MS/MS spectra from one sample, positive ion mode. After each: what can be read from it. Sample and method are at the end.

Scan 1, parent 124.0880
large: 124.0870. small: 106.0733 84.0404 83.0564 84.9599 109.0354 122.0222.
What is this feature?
Ion formula C6H10N3+; adduct and structure open. A better scan would help confirm this. Observed at 4.4 min.

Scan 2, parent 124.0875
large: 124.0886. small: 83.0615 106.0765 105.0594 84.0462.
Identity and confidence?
Ion formula C6H10N3+; adduct and structure open. Observed at 4.4 min.

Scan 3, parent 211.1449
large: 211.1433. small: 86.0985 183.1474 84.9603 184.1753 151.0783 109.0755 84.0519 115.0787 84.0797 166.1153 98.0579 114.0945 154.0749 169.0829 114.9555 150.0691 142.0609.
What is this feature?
Ion C11H19N2O2+, likely [M+H]+ of C11H18N2O2; structure open. Observed at 4.4 min.

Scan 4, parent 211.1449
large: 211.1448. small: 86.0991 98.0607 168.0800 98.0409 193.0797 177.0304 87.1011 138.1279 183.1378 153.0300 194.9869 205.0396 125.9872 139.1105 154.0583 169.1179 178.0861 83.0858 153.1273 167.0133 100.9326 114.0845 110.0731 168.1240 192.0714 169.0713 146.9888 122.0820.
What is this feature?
Ion C11H19N2O2+, likely [M+H]+ of C11H18N2O2; structure open. Observed at 4.5 min.

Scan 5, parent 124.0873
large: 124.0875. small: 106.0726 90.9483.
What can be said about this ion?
Ion formula C6H10N3+; adduct and structure open. A better scan would help confirm this. Observed at 4.5 min.

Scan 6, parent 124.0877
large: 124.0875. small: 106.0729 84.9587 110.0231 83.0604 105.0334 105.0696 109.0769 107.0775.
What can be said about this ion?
Tentative composition C6H10N3+. A better scan would help confirm this. Observed at 4.5 min.

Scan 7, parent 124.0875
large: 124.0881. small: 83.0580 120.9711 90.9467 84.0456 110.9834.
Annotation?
Tentative composition C6H10N3+. Observed at 4.5 min.

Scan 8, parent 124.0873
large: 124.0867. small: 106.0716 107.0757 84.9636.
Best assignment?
Ion C6H10N3+, likely [M+H]+ of C6H9N3; structure open. Observed at 4.5 min.

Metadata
Organism: Escherichia coli
Acquired on: maXis 4G
Preparation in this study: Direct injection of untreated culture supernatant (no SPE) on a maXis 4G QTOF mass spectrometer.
This injection: setting: American Gut bloom isolates; material: culture supernatant; method: direct injection, maXis 4G; extract: untreated, no SPE
Study: AMG Bloom Attack untreated supernatant
